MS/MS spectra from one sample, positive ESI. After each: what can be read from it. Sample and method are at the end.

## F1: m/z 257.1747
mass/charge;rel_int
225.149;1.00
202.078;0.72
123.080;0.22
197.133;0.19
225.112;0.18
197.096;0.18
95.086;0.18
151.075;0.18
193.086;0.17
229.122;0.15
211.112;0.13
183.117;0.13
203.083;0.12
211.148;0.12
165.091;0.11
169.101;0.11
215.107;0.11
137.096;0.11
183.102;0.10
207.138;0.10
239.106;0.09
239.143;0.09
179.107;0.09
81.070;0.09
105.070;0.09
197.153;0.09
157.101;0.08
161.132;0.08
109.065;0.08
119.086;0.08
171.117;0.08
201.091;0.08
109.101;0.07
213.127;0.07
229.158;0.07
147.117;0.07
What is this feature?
Ion formula C14H25O4+; adduct and structure open. This ion alone may not settle the call. Elutes at 7.4 min.

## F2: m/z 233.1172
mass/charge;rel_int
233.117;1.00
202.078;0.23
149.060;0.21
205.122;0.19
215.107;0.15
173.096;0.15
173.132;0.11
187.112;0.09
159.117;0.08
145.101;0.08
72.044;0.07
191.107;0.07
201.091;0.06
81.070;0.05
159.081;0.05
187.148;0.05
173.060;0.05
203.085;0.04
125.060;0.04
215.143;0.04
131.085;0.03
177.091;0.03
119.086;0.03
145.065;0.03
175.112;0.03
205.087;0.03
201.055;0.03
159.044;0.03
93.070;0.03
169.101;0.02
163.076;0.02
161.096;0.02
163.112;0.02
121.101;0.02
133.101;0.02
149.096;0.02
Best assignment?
Ion formula C14H17O3+; adduct and structure open. Elutes at 7.4 min.
Peaks:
- 233.117 precursor
- 215.107 C14H15O2+ loss of H2O
- 205.122 C13H17O2+ loss of CO
- 205.087 C12H13O3+ loss of C2H4
- 201.091 C13H13O2+ loss of CH4O
- 191.107 C12H15O2+ loss of C2H2O
- 187.112 C13H15O+ loss of CH2O2
- 177.091 C11H13O2+ loss of C3H4O
- 175.112 C12H15O+ loss of C2H2O2
- 173.096 C12H13O+ loss of C2H4O2
- 173.060 C11H9O2+ loss of C3H8O
- 169.101 C13H13+ loss of CH2O2 + H2O
- 163.112 C11H15O+ loss of C3H2O2
- 163.076 C10H11O2+ loss of C4H6O
- 161.096 C11H13O+ loss of C3H4O2
- 159.117 C12H15+ loss of C2H2O3
- 159.081 C11H11O+ loss of C3H6O2
- 159.044 C10H7O2+ loss of C4H10O
- 149.096 C10H13O+ loss of C4H4O2
- 149.060 C9H9O2+ loss of C5H8O
- 145.101 C11H13+ loss of C3H4O3
- 145.065 C10H9O+ loss of C4H8O2
- 133.101 C10H13+
- 131.085 C10H11+
- 125.060 C7H9O2+
- 121.101 C9H13+
- 119.086 C9H11+
- 93.070 C7H9+
- 81.070 C6H9+

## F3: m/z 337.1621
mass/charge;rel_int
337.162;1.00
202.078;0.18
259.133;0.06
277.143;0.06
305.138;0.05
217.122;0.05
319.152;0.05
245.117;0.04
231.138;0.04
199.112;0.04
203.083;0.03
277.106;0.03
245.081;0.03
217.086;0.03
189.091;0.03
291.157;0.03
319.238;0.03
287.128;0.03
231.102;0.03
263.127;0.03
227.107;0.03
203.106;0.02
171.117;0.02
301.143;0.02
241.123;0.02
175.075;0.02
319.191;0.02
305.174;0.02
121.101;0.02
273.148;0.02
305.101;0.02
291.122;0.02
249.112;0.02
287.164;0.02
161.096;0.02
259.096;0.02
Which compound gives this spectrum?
Tentative composition C16H26NaO6+. This ion alone may not settle the call. Elutes at 7.4 min.
Peaks:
- 337.162 precursor
- 319.152 C16H24NaO5+ loss of H2O
- 291.157 C15H24NaO4+ loss of CH2O2
- 277.143 C16H21O4+ loss of H5NaO2
- 263.127 C15H19O4+ loss of CH7NaO2
- 259.133 C16H19O3+ loss of H7NaO3
- 249.112 C14H17O4+ loss of C2H9NaO2
- 245.117 C15H17O3+ loss of CH9NaO3
- 241.123 C16H17O2+ loss of H9NaO4
- 231.138 C15H19O2+
- 231.102 C14H15O3+
- 227.107 C15H15O2+
- 217.122 C14H17O2+
- 217.086 C13H13O3+
- 203.106 C13H15O2+
- 199.112 C14H15O+
- 175.075 C11H11O2+
- 171.117 C13H15+
- 161.096 C11H13O+
- 121.101 C9H13+

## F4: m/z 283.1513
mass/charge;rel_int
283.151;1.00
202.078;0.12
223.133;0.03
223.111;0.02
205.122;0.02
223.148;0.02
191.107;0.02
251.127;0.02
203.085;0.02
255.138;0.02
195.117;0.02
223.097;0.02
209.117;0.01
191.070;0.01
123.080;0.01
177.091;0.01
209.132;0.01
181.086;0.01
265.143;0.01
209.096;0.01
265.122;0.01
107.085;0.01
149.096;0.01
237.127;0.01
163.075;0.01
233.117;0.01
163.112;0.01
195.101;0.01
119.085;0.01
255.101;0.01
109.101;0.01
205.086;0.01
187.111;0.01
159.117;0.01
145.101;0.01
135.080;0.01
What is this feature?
Probably not a sample metabolite as such: calcium adduct ion, CaC13H27N2S+. Elutes at 7.4 min.

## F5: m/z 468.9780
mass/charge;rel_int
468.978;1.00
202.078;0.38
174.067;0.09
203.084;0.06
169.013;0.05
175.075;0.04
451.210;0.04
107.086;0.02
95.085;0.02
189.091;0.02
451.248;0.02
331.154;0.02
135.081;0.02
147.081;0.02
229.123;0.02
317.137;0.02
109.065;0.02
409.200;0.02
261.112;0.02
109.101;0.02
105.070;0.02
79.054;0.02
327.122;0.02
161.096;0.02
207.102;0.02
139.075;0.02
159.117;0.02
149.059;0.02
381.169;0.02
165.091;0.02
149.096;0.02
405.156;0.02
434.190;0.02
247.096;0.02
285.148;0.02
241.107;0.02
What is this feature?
Small ions: 135.081 C9H11O+, 109.065 C7H9O+, 107.086 C8H11+, 95.085 C7H11+. Formula: undetermined. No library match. Elutes at 7.4 min.

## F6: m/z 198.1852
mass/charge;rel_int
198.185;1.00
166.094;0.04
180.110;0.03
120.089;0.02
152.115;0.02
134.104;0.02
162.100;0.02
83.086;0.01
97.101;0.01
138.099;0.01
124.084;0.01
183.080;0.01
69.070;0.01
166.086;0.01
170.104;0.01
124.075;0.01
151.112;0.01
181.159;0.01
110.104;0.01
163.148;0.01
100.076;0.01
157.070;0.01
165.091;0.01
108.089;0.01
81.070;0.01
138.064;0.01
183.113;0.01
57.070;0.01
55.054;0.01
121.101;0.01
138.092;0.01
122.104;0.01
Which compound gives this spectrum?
Tentative composition C12H24NO+. Elutes at 7.5 min.

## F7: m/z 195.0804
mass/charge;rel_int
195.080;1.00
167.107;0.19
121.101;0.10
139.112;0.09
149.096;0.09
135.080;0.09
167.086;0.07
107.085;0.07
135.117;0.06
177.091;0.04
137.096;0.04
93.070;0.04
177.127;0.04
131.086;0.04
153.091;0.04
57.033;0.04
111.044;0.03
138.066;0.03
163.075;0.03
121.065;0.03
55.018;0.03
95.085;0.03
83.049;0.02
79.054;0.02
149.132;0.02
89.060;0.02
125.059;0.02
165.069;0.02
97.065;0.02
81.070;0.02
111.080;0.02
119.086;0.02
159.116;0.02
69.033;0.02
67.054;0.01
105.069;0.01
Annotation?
Tentative composition C14H11O+. Elutes at 7.5 min.

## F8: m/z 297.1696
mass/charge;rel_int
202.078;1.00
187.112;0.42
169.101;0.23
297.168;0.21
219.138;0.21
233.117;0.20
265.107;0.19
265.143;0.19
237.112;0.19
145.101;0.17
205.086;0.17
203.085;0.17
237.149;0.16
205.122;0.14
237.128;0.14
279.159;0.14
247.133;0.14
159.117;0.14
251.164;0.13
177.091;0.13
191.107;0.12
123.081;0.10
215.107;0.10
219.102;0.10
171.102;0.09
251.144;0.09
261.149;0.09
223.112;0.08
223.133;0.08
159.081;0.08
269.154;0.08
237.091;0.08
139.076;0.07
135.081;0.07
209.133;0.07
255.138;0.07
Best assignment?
Tentative composition C16H25O5+. Elutes at 7.6 min.
Peaks:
- 297.168 precursor
- 279.159 C16H23O4+ loss of H2O
- 265.143 C15H21O4+ loss of CH4O
- 261.149 C16H21O3+ loss of 2 H2O
- 251.164 C15H23O3+ loss of CH2O2
- 247.133 C15H19O3+ loss of CH6O2
- 237.149 C14H21O3+ loss of C2H4O2
- 237.112 C13H17O4+ loss of C3H8O
- 233.117 C14H17O3+ loss of C2H8O2
- 223.133 C13H19O3+ loss of C3H6O2
- 219.138 C14H19O2+ loss of C2H6O3
- 219.102 C13H15O3+ loss of C3H10O2
- 215.107 C14H15O2+ loss of C2H10O3
- 205.122 C13H17O2+ loss of C3H8O3
- 191.107 C12H15O2+
- 187.112 C13H15O+
- 177.091 C11H13O2+
- 171.102 C9H15O3+
- 169.101 C13H13+
- 159.117 C12H15+
- 159.081 C11H11O+
- 145.101 C11H13+
- 139.076 C8H11O2+
- 135.081 C9H11O+
- 123.081 C8H11O+

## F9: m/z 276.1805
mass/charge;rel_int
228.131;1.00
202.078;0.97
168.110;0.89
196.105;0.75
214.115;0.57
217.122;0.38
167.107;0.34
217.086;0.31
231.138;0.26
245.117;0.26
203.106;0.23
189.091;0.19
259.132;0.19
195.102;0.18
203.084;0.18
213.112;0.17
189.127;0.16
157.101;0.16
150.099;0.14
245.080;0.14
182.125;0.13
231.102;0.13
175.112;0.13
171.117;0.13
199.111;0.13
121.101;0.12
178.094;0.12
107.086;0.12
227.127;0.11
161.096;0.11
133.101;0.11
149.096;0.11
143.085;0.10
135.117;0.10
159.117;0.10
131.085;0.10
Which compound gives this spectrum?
Likely formula C13H22O5 ([M+NH4]+, ion C13H26NO5+). Much of the strong signal is not assigned to this ion. Elutes at 7.6 min.

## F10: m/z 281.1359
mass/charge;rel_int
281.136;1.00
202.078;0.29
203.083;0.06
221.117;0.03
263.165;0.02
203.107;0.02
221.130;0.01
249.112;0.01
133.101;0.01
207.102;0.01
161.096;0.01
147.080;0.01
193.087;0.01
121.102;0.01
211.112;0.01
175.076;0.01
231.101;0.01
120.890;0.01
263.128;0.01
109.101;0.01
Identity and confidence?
Ion formula C13H22NaO5+; adduct and structure open. This ion alone may not settle the call. Elutes at 7.6 min.

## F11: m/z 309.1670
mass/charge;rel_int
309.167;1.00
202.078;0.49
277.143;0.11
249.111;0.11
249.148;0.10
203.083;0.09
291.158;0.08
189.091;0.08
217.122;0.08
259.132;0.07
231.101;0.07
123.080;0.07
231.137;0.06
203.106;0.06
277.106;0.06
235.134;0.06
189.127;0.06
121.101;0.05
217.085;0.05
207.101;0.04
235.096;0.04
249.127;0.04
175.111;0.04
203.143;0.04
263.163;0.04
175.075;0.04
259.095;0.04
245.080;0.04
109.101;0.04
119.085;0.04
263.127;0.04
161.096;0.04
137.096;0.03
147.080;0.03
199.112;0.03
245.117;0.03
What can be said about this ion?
Small ions: 137.096 C9H13O+, 123.080 C8H11O+, 121.101 C9H13+, 119.085 C9H11+, 109.101 C8H13+. Formula: undetermined. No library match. Elutes at 7.6 min.

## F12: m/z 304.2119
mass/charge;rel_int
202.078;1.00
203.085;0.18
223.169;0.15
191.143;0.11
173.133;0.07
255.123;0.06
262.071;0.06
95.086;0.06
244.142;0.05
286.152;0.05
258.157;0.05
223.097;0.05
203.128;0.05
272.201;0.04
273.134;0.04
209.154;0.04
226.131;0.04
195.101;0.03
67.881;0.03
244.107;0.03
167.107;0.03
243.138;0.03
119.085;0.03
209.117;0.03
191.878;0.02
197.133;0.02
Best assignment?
Small ions: 95.086 C7H11+. Formula: undetermined. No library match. Elutes at 7.6 min.

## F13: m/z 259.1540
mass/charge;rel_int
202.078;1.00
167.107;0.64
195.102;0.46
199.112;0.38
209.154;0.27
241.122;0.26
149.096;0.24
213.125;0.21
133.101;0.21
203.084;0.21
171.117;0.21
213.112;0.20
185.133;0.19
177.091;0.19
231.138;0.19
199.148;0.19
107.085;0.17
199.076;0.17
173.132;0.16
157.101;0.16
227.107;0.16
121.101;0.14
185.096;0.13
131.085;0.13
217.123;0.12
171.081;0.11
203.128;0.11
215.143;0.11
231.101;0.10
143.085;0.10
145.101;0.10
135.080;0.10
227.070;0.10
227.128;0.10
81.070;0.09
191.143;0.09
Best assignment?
Ion formula C13H23O5+; adduct and structure open. This ion alone may not settle the call. Elutes at 7.6 min.

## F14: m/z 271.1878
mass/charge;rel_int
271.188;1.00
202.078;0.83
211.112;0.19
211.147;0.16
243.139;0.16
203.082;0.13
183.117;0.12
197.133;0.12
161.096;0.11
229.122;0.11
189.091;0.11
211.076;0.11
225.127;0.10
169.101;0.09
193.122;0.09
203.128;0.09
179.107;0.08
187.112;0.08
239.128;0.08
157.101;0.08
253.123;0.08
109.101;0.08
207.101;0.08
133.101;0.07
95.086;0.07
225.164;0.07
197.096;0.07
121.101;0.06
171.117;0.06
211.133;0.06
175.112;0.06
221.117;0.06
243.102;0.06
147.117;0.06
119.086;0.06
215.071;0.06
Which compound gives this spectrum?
Ion formula C13H28NaO4+; adduct and structure open. This ion alone may not settle the call. Elutes at 7.6 min.

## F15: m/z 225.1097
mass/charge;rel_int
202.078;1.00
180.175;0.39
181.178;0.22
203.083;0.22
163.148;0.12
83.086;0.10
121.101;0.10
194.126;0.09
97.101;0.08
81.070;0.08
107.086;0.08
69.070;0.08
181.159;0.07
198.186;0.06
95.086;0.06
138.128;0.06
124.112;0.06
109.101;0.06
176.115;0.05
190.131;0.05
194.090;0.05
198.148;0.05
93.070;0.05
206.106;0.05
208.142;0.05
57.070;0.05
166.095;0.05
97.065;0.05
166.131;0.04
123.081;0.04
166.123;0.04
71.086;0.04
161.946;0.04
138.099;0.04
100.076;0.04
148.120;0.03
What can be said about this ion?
Tentative composition C10H18NaO4+. A better scan would help confirm this. Much of the strong signal is not assigned to this ion. Elutes at 7.6 min.

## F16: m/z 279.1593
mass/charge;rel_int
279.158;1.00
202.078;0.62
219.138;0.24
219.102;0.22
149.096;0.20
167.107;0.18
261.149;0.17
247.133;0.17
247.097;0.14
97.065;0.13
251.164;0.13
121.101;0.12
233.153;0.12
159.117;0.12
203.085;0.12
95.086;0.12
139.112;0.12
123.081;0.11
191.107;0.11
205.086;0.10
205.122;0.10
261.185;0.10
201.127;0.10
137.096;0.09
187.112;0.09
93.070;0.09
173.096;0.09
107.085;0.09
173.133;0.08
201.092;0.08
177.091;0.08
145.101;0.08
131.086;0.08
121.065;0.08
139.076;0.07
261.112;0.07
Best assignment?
Ion formula C16H23O4+; adduct and structure open. Elutes at 7.6 min.
Peaks:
- 279.158 precursor
- 261.149 C16H21O3+ loss of H2O
- 251.164 C15H23O3+ loss of CO
- 247.133 C15H19O3+ loss of CH4O
- 233.153 C15H21O2+ loss of CH2O2
- 219.138 C14H19O2+ loss of C2H4O2
- 219.102 C13H15O3+ loss of C3H8O
- 205.122 C13H17O2+ loss of C3H6O2
- 205.086 C12H13O3+ loss of C4H10O
- 201.127 C14H17O+ loss of C2H6O3
- 201.092 C13H13O2+ loss of C3H10O2
- 191.107 C12H15O2+ loss of C4H8O2
- 187.112 C13H15O+ loss of C3H8O3
- 177.091 C11H13O2+
- 173.133 C13H17+
- 173.096 C12H13O+
- 167.107 C10H15O2+
- 159.117 C12H15+
- 149.096 C10H13O+
- 145.101 C11H13+
- 139.112 C9H15O+
- 139.076 C8H11O2+
- 137.096 C9H13O+
- 131.086 C10H11+
- 123.081 C8H11O+
- 121.101 C9H13+
- 121.065 C8H9O+
- 107.085 C8H11+
- 97.065 C6H9O+
- 95.086 C7H11+
- 93.070 C7H9+

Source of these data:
Listed for the study as a whole: Synechococcus, environmental samples
Instrument: Orbitrap Exploris 480
Method: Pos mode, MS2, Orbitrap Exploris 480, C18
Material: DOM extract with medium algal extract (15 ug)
Study: DOM Interlab Ring Trial LCMS - Lab 26
